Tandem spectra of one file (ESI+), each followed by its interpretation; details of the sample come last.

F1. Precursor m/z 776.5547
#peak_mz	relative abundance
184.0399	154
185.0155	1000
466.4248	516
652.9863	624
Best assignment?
Ion formula probably C45H79NO7P+. RT = 55.6 min

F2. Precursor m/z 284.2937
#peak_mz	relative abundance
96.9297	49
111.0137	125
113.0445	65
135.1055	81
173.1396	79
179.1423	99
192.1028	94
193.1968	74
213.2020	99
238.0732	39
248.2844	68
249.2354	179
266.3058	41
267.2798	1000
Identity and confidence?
Ion formula probably C18H38NO+. Much of the strong signal is not assigned to this ion. RT = 58.3 min

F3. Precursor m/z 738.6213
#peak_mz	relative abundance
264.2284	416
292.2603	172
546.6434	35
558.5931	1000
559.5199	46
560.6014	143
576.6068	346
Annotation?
Likely formula C44H85NO8 ([M+H-H2O]+, ion C44H84NO7+). Likely class: Sphingolipids. This scan alone may not settle the call. RT = 58.3 min

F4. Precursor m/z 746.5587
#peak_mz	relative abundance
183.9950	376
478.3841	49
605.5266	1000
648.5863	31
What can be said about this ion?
Tentative formulas, best first: C41H82NO6P2+ (89% of fragment height). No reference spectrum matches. RT = 59.1 min

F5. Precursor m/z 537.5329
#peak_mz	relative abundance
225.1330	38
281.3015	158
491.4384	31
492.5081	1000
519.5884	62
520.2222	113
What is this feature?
The ion is C34H69N2O2+. This scan alone may not settle the call. Much of the strong signal is not assigned to this ion. RT = 59.4 min

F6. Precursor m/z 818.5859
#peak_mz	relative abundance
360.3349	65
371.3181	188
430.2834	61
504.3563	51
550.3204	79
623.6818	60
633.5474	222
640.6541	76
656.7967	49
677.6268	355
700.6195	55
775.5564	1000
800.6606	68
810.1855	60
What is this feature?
Ion formula probably C44H85NO10P+. This scan alone may not settle the call. RT = 59.5 min

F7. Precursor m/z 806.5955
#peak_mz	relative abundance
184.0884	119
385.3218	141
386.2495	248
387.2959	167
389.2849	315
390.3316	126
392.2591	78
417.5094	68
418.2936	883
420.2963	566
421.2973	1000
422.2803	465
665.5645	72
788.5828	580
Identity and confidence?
Ion formula probably C47H83NO7P+. What was isolated is the M+2 isotope of that ion. RT = 59.8 min

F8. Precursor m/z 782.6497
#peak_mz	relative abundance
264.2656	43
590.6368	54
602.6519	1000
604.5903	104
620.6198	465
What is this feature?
The ion is C46H88NO8+. This scan alone may not settle the call. RT = 60.5 min

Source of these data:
Organism or sample type: Mus musculus
Instrument: LTQ Orbitrap Velos
Study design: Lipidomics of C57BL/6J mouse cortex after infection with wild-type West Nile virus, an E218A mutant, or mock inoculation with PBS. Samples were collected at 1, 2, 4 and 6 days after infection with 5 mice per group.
Treatment: West Nile virus E218A mutant
Time: 1 days
Material: brain cortex
Extract: MPLEx chloroform/methanol, lipid phase
Strain: C57BL/6J
Method: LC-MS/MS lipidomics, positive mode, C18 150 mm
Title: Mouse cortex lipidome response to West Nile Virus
Keywords: omics, lipidomics, WNV
Accession: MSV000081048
